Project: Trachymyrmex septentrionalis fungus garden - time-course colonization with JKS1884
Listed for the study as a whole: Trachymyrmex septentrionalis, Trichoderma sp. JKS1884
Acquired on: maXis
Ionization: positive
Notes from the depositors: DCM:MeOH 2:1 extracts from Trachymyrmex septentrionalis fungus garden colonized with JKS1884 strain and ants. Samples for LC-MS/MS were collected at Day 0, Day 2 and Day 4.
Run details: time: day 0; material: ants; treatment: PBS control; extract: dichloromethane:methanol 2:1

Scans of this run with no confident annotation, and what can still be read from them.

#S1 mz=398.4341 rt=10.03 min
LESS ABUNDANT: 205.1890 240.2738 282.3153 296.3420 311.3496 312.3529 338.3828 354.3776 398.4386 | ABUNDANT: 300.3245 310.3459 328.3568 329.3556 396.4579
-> Best ion formula, uncertain: C26H56NO+. A better scan would help confirm this.

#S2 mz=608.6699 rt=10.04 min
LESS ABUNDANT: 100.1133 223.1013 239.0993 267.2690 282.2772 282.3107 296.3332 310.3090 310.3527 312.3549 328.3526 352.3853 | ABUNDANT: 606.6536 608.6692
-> Best ion formula, uncertain: C41H86NO+.

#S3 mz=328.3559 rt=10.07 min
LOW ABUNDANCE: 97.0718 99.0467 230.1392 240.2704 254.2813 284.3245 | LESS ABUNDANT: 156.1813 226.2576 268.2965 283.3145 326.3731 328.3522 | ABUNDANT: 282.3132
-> Composition C21H46NO+; not identified further. A better scan would help confirm this.
